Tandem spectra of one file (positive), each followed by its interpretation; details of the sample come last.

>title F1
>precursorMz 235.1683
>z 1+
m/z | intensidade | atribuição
235.1685 | 100 | C15H23O2+ (precursor)
217.1581 | 21 | C15H21O+ (H2O lost)
189.1631 | 10 | C14H21+ (CH2O2 lost)
179.1425 | 29 | C12H19O+ (C3H4O lost)
179.1061 | 8 | C11H15O2+ (C4H8 lost)
177.1269 | 8 | C12H17O+ (C3H6O lost)
175.1477 | 9 | C13H19+ (C2H4O2 lost)
162.9556 | 9 | 
159.1163 | 9 | C12H15+ (C3H8O2 lost)
158.9971 | 9 | 
149.0955 | 8 | C10H13O+ (C5H10O lost)
147.1164 | 13 | C11H15+ (C4H8O2 lost)
131.9738 | 22 | 
121.1008 | 7 | C9H13+
113.9633 | 46 | 
109.1008 | 8 | C8H13+
107.0851 | 7 | C8H11+
101.0593 | 43 | C5H9O2+
87.0437 | 8 | C4H7O2+
71.0489 | 8 | C4H7O+
59.0490 | 8 | C3H7O+
57.0697 | 14 | C4H9+
Likely formula C15H22O2 ([M+H]+, ion C15H23O2+). Estimated probability 0.76. RT = 11.9 min

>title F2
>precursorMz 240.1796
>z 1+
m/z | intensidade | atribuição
216.9679 | 6 | 
195.1221 | 68 | C8H19O5+ (C2H7N lost)
187.0748 | 6 | 
178.0938 | 7 | 
177.1114 | 8 | C8H17O4+ (C2H9NO lost)
177.0904 | 100 | 
151.0964 | 7 | C6H15O4+ (C4H11NO lost)
133.0854 | 43 | 
127.0750 | 5 | C7H11O2+
121.1007 | 5 | C9H13+
109.1008 | 5 | C8H13+
109.0643 | 5 | C7H9O+
107.0852 | 6 | C8H11+
107.0698 | 8 | C4H11O3+
99.0439 | 5 | C5H7O2+
95.0852 | 7 | C7H11+
91.0539 | 79 | C7H7+
89.0594 | 79 | C4H9O2+
81.0697 | 5 | C6H9+
73.0282 | 56 | C3H5O2+
71.0490 | 5 | C4H7O+
57.0698 | 6 | C4H9+
Likely formula C10H22O5 ([M+NH4]+, ion C10H26NO5+). Estimated probability 0.92. RT = 11.9 min

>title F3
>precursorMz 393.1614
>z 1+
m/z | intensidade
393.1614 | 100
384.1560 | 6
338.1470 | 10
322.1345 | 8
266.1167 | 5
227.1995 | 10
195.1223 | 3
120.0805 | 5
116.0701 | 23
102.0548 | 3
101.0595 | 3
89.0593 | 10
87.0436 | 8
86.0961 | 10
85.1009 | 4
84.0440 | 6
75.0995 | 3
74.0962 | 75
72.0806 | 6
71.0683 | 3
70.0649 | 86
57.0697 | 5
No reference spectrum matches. Formula candidates: C23H25N2O2S+ (73% of fragment height). Low-mass fragments fit 120.0805 C8H10N+, 116.0701 C5H10NO2+, 89.0593 C4H9O2+, 87.0436 C4H7O2+, 86.0961 C5H12N+, 84.0440 C4H6NO+, 74.0962 C4H12N+, 72.0806 C4H10N+, 70.0649 C4H8N+, 57.0697 C4H9+. Possible markers: 70.0649 (proline immonium). RT = 12.0 min

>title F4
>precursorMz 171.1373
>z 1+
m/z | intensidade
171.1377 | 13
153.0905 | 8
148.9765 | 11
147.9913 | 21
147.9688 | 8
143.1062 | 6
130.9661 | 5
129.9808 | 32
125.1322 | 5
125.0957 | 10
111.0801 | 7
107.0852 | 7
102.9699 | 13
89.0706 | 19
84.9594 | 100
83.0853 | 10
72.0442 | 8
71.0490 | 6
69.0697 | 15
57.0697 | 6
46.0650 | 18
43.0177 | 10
Likely formula C10H18O2 ([M+H]+, ion C10H19O2+). Some main peaks are unassigned, so the spectrum may be mixed. RT = 12.0 min

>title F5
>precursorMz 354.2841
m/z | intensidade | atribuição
309.2271 | 3 | 
308.8989 | 2 | 
285.0089 | 3 | 
271.8365 | 5 | 
207.1208 | 2 | 
206.1167 | 3 | 
175.1324 | 4 | C9H19O3+
144.0439 | 3 | 
143.1062 | 4 | 
117.0906 | 23 | C6H13O2+
101.0593 | 9 | C5H9O2+
91.0570 | 3 | 
89.0594 | 5 | C4H9O2+
87.0438 | 100 | C4H7O2+
86.0962 | 5 | 
73.0465 | 2 | 
73.0282 | 11 | C3H5O2+
72.0805 | 4 | 
70.0650 | 6 | 
69.0696 | 2 | 
59.0490 | 61 | C3H7O+
57.0333 | 4 | C3H5O+
Likely formula C17H36O6 ([M+NH4]+, ion C17H40NO6+). Class: Organooxygen compounds. Estimated probability 0.82. RT = 12.0 min.
Candidates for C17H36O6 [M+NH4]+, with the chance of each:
- CCOCC(C)OCC(C)OCC(C)OCC(C)OCC(C)O 10%
- CCOC(C)COC(C)COC(C)COC(C)COC(C)CO 4%
- not listed 86%

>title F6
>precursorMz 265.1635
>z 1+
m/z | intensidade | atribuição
249.1479 | 11 | 
231.1371 | 6 | 
207.1375 | 7 | 
195.1223 | 18 | C8H19O5+ (C4H6O lost)
189.1269 | 5 | 
172.0047 | 6 | 
170.0260 | 6 | 
152.0154 | 5 | 
133.0855 | 27 | C6H13O3+
131.9739 | 29 | 
115.0749 | 5 | C6H11O2+
113.9633 | 84 | 
109.1010 | 5 | C8H13+
98.9838 | 26 | 
95.0852 | 5 | C7H11+
89.0594 | 53 | C4H9O2+
87.0437 | 5 | C4H7O2+
81.0695 | 5 | C6H9+
73.0282 | 100 | C3H5O2+
71.0489 | 5 | C4H7O+
59.0490 | 12 | C3H7O+
57.0698 | 5 | C4H9+
Likely formula C12H24O6 ([M+H]+, ion C12H25O6+). Estimated probability 0.75. RT = 12.0 min

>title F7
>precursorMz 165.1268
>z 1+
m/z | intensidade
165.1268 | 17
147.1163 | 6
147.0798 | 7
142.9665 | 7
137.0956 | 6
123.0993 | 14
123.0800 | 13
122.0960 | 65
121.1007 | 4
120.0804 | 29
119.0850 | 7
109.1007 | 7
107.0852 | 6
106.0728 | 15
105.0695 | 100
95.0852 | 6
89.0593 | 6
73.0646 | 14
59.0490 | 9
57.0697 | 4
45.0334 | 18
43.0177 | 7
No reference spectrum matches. No confident formula. Losses from the precursor: C3H6 to 123.0800. Low-mass fragments fit 147.1163 C11H15+, 137.0956 C9H13O+, 123.0800 C8H11O+, 122.0960 C8H12N+, 120.0804 C8H10N+, 119.0850 C9H11+, 109.1007 C8H13+, 107.0852 C8H11+, 105.0695 C8H9+, 95.0852 C7H11+, 73.0646 C4H9O+, 59.0490 C3H7O+, 45.0334 C2H5O+, 43.0177 C2H3O+. Possible markers: 120.0804 (phenylalanine immonium). RT = 12.0 min

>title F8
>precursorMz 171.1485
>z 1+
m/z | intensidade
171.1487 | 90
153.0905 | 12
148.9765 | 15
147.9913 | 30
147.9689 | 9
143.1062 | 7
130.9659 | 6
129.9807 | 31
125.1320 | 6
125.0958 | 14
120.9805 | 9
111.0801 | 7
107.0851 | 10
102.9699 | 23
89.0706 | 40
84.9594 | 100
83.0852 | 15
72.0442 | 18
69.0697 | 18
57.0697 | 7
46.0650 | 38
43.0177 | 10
Ion formula probably C9H19N2O+. RT = 12.0 min

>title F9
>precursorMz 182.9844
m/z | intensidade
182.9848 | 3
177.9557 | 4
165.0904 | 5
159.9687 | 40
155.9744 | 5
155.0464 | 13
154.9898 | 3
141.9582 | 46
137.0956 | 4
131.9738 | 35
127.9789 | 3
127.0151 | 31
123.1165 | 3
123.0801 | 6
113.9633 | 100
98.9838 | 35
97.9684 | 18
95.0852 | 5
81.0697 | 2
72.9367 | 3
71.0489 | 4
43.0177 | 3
Probably not a sample metabolite as such: iron adduct ion, FeC5H7N2O2+. Estimated probability 0.93. RT = 12.0 min

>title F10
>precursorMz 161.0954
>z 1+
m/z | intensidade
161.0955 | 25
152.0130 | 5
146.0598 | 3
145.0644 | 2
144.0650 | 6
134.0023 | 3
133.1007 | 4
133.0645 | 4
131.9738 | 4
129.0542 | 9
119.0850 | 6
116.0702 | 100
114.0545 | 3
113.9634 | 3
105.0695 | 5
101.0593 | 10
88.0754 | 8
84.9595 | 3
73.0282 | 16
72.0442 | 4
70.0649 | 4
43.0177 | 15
Ion formula probably C11H13O+. The call may need more than this one scan. Some main peaks are unassigned, so the spectrum may be mixed. RT = 12.0 min

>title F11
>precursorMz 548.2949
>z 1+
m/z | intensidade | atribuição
292.1536 | 21 | C16H22NO4+
274.1435 | 2 | 
256.1329 | 2 | 
230.1580 | 6 | 
229.1540 | 100 | C11H21N2O3+
211.1432 | 2 | 
193.0855 | 3 | 
177.1118 | 2 | 
133.0855 | 7 | 
89.0593 | 13 | 
87.0438 | 2 | 
86.0961 | 3 | 
73.0282 | 4 | 
72.0805 | 38 | C4H10N+
70.0649 | 38 | C4H8N+
Ion formula probably C28H42N3O8+. Class: Carboxylic acids and derivatives. Estimated probability 0.71. RT = 12.1 min

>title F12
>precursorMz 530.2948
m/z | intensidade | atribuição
302.1489 | 4 | C16H20N3O3+
284.1392 | 4 | C16H18N3O2+
255.1122 | 6 | C15H15N2O2+
230.1573 | 7 | 
229.1541 | 100 | C11H21N2O3+
217.1331 | 4 | 
177.1119 | 6 | 
155.0811 | 32 | C7H11N2O2+
147.1008 | 4 | 
133.0855 | 25 | 
127.0863 | 12 | C6H11N2O+
120.0805 | 9 | C8H10N+
103.0751 | 6 | C5H11O2+
103.0386 | 6 | C4H7O3+
101.0593 | 5 | C5H9O2+
89.0594 | 40 | 
87.0438 | 18 | C4H7O2+
86.0962 | 5 | C5H12N+
73.0281 | 9 | C3H5O2+
72.0807 | 5 | C4H10N+
70.0649 | 33 | C4H8N+
59.0489 | 13 | C3H7O+
[M+H]+ of C27H39N5O6; a weak lead is CCC(C)C(NC(=O)C1CCCN1C(=O)C(Cc1ccccc1)NC(=O)C1CCCN1C(=O)CN)C(=O)O or something close to it. Class: Polypeptides. Estimated probability 0.52. RT = 12.1 min.
Candidates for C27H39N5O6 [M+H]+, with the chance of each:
- CCC(C)C(NC(=O)C1CCCN1C(=O)C(Cc1ccccc1)NC(=O)C1CCCN1C(=O)CN)C(=O)O 10%
- CC(C)CC(NC(=O)C1CCCN1C(=O)C(Cc1ccccc1)NC(=O)C1CCCN1C(=O)CN)C(=O)O 7%
- not listed 83%

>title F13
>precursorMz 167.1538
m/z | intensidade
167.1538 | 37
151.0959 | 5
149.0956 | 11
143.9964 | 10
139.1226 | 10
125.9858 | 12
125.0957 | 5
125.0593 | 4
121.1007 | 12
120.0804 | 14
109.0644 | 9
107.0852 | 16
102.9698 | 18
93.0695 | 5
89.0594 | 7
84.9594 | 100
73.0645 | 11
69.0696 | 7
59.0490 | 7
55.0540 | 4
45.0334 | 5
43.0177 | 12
Ion formula probably C10H19N2+. The call may need more than this one scan. Some main peaks are unassigned, so the spectrum may be mixed. RT = 12.1 min

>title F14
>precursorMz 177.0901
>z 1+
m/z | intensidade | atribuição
177.0907 | 15 | C11H13O2+ (precursor)
159.1164 | 10 | 
159.0800 | 10 | C11H11O+ (H2O lost)
154.0084 | 7 | 
151.0178 | 10 | 
150.0338 | 6 | 
149.0228 | 19 | 
136.0755 | 7 | 
134.0807 | 5 | 
133.1007 | 6 | C10H13+ (CO2 lost)
130.0858 | 15 | 
121.1005 | 6 | C9H13+ (C2O2 lost)
119.0853 | 6 | C9H11+ (C2H2O2 lost)
116.0702 | 13 | 
114.9711 | 7 | 
101.0594 | 7 | C5H9O2+ (C6H4 lost)
93.0696 | 5 | C7H9+ (C4H4O2 lost)
91.0539 | 100 | C7H7+ (C4H6O2 lost)
73.0282 | 7 | C3H5O2+
59.0490 | 22 | C3H7O+
45.0334 | 8 | C2H5O+
43.0177 | 9 | C2H3O+
Likely formula C11H12O2 ([M+H]+, ion C11H13O2+). Estimated probability 0.78. RT = 12.1 min

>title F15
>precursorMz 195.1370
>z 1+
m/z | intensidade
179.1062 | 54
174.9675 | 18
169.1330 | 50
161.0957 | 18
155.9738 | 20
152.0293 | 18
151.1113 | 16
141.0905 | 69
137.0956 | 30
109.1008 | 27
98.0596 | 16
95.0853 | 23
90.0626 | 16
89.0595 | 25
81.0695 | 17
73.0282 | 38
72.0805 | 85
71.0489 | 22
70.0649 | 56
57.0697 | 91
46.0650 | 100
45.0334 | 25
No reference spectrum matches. No confident formula. Low-mass fragments fit 151.1113 C10H15O+, 141.0905 C8H13O2+, 137.0956 C9H13O+, 109.1008 C8H13+, 95.0853 C7H11+, 89.0595 C4H9O2+, 81.0695 C6H9+, 73.0282 C3H5O2+, 72.0805 C4H10N+, 71.0489 C4H7O+, 57.0697 C4H9+, 46.0650 C2H8N+, 45.0334 C2H5O+. Possible markers: 89.0595 (polyethylene glycol unit). RT = 12.1 min

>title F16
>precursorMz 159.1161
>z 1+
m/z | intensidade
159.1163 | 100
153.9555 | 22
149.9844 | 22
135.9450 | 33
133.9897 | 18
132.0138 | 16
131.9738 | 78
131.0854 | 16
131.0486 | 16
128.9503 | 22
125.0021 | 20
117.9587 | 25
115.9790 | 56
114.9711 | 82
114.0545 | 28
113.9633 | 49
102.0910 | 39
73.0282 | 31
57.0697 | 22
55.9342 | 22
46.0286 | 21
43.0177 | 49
Ion formula probably C12H15+. The call may need more than this one scan. Some main peaks are unassigned, so the spectrum may be mixed. RT = 12.1 min

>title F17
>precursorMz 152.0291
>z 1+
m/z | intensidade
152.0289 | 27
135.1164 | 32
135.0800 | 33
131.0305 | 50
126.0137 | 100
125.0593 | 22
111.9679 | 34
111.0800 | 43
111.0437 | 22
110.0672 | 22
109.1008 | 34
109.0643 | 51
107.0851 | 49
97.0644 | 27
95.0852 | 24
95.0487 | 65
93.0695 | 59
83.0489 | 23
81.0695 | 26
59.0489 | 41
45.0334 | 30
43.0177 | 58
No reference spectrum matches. No confident formula. RT = 12.2 min

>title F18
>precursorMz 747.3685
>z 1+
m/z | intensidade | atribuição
469.2431 | 6 | C25H33N4O5+
376.1853 | 11 | C19H26N3O5+
372.1904 | 10 | C20H26N3O4+
344.1961 | 3 | 
279.1330 | 8 | C14H19N2O4+
262.1258 | 2 | 
261.1225 | 49 | C14H17N2O3+
234.1314 | 5 | 
233.1277 | 100 | C13H17N2O2+
136.0753 | 3 | 
116.0701 | 10 | C5H10NO2+
86.0961 | 21 | C5H12N+
Likely formula C39H50N6O9 ([M+H]+, ion C39H51N6O9+). Estimated probability 0.86. RT = 12.2 min

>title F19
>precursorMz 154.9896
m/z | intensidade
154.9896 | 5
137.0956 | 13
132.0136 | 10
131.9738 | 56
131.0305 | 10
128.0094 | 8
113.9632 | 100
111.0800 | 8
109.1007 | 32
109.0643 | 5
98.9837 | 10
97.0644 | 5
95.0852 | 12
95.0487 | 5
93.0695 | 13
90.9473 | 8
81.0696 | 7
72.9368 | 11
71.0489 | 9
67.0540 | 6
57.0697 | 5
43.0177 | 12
Probably not a sample metabolite as such: iron adduct ion, FeC4H7N2O+. Estimated probability 0.95. RT = 12.2 min

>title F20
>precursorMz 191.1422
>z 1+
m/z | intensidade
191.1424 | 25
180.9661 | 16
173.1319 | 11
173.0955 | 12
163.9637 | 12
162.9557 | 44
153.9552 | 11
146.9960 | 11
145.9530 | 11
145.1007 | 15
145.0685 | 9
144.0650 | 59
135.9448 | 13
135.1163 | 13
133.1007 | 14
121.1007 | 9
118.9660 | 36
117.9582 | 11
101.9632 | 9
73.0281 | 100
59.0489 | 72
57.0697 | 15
Ion formula probably C13H19O+. Some main peaks are unassigned, so the spectrum may be mixed. RT = 12.2 min

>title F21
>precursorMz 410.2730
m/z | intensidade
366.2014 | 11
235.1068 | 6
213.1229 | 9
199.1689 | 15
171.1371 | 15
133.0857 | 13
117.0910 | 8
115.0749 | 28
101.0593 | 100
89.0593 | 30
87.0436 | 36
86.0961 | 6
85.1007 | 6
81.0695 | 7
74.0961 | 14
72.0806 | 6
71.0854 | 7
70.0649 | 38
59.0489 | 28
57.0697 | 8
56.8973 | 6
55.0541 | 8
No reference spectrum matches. Formula candidates: C19H40NO8+ (89% of fragment height). If C19H40NO8+: fragments: 199.1689 C12H23O2+, 171.1371 C10H19O2+, 133.0857 C6H13O3+, 117.0910 C6H13O2+, 115.0749 C6H11O2+, 101.0593 C5H9O2+, 89.0593 C4H9O2+, 87.0436 C4H7O2+, 85.1007 C6H13+, 81.0695 C6H9+, 71.0854 C5H11+, 59.0489 C3H7O+, 57.0697 C4H9+, 55.0541 C4H7+. RT = 12.2 min

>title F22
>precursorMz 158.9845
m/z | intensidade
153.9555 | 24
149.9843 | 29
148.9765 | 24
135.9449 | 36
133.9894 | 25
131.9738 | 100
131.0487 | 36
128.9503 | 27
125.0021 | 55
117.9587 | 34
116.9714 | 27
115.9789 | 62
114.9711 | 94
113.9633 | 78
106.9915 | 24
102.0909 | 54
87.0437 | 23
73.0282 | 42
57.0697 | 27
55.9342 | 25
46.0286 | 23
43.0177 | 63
Probably not a sample metabolite as such: iron adduct ion, FeC3H7N2O2+. Estimated probability 0.97. RT = 12.2 min

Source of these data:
Source: Archangium primigenium
Instrument: Orbitrap Fusion
Method: Orbitrap Fusion
Title: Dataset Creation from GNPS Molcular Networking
Keywords: Archangium
